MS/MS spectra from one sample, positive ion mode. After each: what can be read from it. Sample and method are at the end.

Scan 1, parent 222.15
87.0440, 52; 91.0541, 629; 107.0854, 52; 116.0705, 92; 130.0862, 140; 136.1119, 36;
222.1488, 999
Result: Small ions: 136.1119 C9H14N+, 116.0705 C5H10NO2+, 107.0854 C8H11+, 91.0541 C7H7+, 87.0440 C4H7O2+. Eluted at 144 s.

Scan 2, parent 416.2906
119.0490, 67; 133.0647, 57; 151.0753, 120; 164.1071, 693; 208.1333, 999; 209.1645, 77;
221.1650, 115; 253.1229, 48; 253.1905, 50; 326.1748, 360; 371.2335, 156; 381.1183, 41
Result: Small ions: 164.1071 C10H14NO+. Eluted at 144 s.

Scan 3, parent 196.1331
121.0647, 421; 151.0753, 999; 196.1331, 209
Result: Unknown. Eluted at 146 s.

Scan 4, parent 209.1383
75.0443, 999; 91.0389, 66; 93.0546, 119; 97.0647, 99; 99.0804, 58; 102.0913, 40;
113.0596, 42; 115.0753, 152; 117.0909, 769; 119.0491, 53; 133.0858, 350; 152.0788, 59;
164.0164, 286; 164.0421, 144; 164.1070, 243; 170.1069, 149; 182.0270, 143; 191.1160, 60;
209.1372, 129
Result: Small ions: 93.0546 C3H9O3+, 91.0389 C3H7O3+, 75.0443 C3H7O2+. Eluted at 143 s.

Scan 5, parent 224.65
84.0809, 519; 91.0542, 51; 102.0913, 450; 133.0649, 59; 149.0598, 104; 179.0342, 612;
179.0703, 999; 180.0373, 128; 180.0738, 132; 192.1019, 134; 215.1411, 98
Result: Not annotated. Eluted at 142 s.

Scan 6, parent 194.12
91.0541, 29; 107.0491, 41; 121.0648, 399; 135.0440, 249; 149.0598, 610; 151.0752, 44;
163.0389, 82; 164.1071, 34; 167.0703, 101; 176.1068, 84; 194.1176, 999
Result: No annotation. Eluted at 140 s.

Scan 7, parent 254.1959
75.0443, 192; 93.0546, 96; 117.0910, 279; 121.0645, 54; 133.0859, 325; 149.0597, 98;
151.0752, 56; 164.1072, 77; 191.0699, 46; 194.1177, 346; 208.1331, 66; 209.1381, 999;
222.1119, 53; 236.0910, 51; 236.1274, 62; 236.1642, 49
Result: Small ions: 93.0546 C3H9O3+. Eluted at 141 s.

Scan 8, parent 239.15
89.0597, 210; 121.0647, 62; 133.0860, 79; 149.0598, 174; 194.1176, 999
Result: Small ions: 133.0860 C6H13O3+, 89.0597 C4H9O2+. Eluted at 142 s.

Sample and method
Source given for the study: environmental samples
Instrument: Q Exactive
Study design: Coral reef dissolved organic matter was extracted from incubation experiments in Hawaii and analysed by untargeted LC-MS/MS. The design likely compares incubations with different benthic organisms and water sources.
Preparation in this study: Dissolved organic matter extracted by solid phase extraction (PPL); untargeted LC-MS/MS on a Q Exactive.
Run details: material: coral reef dissolved organic matter (PPL extract); extract: solid phase extraction PPL; setting: coral reef incubation experiment
Study: Coral reef DOM - REACTOME Hawaii 2017
